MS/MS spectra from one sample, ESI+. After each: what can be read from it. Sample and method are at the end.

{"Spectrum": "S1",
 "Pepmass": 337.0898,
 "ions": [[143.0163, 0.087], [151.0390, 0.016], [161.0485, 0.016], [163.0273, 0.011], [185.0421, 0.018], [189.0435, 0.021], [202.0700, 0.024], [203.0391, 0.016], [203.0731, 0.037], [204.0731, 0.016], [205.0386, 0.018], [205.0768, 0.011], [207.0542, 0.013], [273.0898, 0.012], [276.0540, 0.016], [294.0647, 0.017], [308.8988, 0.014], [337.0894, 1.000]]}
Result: Composition C14H18NaO8+; not identified further. This scan alone may not settle the call. CE 25.

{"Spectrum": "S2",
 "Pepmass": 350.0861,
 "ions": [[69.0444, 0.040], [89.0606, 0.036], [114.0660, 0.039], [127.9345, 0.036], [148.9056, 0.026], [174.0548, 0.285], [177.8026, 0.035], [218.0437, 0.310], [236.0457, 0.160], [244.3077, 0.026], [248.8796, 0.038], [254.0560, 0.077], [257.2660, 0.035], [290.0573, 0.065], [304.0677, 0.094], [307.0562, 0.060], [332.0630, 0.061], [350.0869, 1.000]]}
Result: Tentative composition C12H17KN5O5+. Another ion of the same compound would help confirm this. CE 25.
Peak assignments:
- 350.0869 C12H17KN5O5+ (precursor)
- 307.0562 C11H14KN3O5+•
- 218.0437 C7H9KN5O+
- 174.0548 C10H8NO2+
- 114.0660 C4H8N3O+
- 89.0606 C4H9O2+
- 69.0444 C3H5N2+

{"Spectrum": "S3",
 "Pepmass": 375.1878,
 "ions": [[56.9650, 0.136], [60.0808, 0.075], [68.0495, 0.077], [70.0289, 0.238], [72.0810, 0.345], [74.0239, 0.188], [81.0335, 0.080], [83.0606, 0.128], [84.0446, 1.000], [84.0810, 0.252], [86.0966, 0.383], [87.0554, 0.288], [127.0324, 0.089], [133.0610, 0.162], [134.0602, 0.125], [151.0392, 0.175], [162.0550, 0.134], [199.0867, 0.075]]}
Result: Tentative composition C15H27N4O7+. CE 60.
Peak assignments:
- 199.0867 C12H11N2O+
- 162.0550 C9H8NO2+
- 151.0392 C8H7O3+
- 134.0602 C8H8NO+
- 133.0610 C4H9N2O3+
- 87.0554 C3H7N2O+
- 86.0966 C5H12N+
- 84.0810 C5H10N+
- 84.0446 C4H6NO+
- 83.0606 C4H7N2+
- 81.0335 C5H5O+
- 74.0239 C2H4NO2+
- 72.0810 C4H10N+
- 70.0289 C3H4NO+
- 68.0495 C4H6N+
- 60.0808 C3H10N+

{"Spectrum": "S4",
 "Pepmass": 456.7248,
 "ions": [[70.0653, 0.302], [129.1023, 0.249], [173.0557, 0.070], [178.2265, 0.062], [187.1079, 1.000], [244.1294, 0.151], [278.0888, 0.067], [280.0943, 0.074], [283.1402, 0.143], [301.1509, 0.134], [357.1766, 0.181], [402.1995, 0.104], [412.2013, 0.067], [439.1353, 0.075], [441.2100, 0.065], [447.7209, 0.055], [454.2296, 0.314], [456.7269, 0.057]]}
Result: By mass alone: 173.0557 C6H9N2O4+, 129.1023 C6H13N2O+, 70.0653 C4H8N+. No confident formula. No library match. CE 20.

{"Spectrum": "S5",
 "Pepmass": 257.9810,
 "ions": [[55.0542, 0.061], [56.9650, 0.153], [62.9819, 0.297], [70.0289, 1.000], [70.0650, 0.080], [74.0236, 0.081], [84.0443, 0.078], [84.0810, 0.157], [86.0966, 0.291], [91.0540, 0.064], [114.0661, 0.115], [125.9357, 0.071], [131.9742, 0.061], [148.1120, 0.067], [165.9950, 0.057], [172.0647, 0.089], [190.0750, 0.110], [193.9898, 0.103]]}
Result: By mass alone: 55.0542 C4H7+. Tentative formulas, best first: C10H9ClNOS2+ (33% of fragment height). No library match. CE 50.

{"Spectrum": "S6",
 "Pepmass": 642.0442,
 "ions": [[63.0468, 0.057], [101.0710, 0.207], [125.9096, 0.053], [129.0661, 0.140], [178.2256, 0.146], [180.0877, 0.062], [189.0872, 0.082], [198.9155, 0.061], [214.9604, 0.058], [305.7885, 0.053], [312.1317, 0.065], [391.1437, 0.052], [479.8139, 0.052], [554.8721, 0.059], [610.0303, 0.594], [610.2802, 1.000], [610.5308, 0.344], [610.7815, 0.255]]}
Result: By mass alone: 129.0661 C5H9N2O2+, 101.0710 C4H9N2O+. No confident formula. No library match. CE 20.

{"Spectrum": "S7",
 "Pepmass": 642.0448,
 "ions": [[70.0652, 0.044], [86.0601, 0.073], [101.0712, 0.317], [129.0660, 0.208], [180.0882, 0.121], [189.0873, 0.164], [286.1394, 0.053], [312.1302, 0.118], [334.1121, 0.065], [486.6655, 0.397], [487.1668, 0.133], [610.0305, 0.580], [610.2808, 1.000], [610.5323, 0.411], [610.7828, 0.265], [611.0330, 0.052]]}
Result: By mass alone: 129.0660 C5H9N2O2+, 101.0712 C4H9N2O+, 86.0601 C4H8NO+. No confident formula. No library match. CE 20.

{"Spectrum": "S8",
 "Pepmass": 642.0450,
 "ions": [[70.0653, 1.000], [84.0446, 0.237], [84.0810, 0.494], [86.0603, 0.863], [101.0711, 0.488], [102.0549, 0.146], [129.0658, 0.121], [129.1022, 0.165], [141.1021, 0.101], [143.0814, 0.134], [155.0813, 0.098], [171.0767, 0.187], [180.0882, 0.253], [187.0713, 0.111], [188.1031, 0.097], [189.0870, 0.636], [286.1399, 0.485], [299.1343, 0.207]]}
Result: By mass alone: 171.0767 C7H11N2O3+, 155.0813 C7H11N2O2+, 143.0814 C6H11N2O2+, 141.1021 C7H13N2O+, 129.1022 C6H13N2O+, 129.0658 C5H9N2O2+, 102.0549 C4H8NO2+, 101.0711 C4H9N2O+, 86.0603 C4H8NO+, 84.0810 C5H10N+, 84.0446 C4H6NO+, 70.0653 C4H8N+. No confident formula. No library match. CE 40.

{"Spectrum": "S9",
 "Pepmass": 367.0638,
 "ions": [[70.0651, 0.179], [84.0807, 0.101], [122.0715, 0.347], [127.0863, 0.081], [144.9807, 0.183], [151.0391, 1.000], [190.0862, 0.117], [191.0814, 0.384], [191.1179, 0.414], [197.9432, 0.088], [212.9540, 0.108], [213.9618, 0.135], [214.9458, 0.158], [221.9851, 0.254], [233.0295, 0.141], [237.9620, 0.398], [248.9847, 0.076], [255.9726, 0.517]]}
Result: By mass alone: 122.0715 C6H8N3+, 84.0807 C5H10N+, 70.0651 C4H8N+. No confident formula. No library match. CE 50.

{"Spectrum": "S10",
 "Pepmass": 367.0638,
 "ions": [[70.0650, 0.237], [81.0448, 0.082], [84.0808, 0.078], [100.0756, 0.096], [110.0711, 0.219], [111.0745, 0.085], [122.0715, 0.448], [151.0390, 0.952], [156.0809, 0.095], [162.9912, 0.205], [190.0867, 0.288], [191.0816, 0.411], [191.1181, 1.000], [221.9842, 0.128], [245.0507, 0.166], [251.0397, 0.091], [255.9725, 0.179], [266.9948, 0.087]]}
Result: By mass alone: 156.0809 C11H10N+, 122.0715 C6H8N3+, 110.0711 C5H8N3+, 100.0756 C5H10NO+, 84.0808 C5H10N+, 81.0448 C4H5N2+, 70.0650 C4H8N+. No confident formula. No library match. CE 50.

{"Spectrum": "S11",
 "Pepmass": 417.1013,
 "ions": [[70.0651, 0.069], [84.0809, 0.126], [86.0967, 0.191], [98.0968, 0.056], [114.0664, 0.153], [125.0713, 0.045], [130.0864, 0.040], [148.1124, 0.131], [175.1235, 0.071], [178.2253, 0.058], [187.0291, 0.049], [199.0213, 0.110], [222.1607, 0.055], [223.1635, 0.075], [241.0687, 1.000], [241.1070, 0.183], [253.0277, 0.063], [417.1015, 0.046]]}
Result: Neutral losses: C6H8O6 to 241.0687. By mass alone: 148.1124 C10H14N+, 114.0664 C4H8N3O+, 98.0968 C6H12N+, 86.0967 C5H12N+, 84.0809 C5H10N+, 70.0651 C4H8N+. Tentative formulas, best first: C14H21N6O5S2+ (86% of fragment height). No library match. CE 40.

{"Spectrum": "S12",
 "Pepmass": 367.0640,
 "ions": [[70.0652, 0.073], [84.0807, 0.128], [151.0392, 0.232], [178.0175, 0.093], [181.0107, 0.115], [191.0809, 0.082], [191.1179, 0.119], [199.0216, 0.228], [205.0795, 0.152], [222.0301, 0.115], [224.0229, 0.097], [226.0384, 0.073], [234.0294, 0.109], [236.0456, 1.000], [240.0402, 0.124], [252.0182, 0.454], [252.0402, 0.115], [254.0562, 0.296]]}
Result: By mass alone: 84.0807 C5H10N+, 70.0652 C4H8N+. No confident formula. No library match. CE 40.

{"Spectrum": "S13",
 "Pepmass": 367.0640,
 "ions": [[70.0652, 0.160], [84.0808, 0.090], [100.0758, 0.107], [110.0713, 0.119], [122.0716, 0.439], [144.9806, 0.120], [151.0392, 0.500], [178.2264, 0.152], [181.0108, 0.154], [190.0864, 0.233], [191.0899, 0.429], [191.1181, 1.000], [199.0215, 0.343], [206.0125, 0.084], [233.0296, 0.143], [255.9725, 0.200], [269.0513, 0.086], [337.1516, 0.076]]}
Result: By mass alone: 122.0716 C6H8N3+, 110.0713 C5H8N3+, 100.0758 C5H10NO+, 84.0808 C5H10N+, 70.0652 C4H8N+. No confident formula. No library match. CE 40.

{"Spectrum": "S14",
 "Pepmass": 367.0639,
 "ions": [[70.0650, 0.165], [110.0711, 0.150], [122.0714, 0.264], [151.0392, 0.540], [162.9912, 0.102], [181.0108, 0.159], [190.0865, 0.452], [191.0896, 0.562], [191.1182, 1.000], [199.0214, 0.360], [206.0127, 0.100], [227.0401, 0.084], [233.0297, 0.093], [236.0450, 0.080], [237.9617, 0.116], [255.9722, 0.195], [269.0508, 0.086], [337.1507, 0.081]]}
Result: By mass alone: 122.0714 C6H8N3+, 110.0711 C5H8N3+, 70.0650 C4H8N+. No confident formula. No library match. CE 40.

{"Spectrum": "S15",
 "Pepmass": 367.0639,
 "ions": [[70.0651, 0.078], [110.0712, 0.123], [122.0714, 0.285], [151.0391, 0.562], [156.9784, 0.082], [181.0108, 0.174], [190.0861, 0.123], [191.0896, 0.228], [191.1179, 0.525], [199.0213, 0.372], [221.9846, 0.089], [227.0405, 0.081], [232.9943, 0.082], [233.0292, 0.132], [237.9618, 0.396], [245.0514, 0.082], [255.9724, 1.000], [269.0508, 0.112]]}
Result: By mass alone: 122.0714 C6H8N3+, 110.0712 C5H8N3+, 70.0651 C4H8N+. No confident formula. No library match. CE 40.

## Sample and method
Organism listed for the study: Homo sapiens
Title: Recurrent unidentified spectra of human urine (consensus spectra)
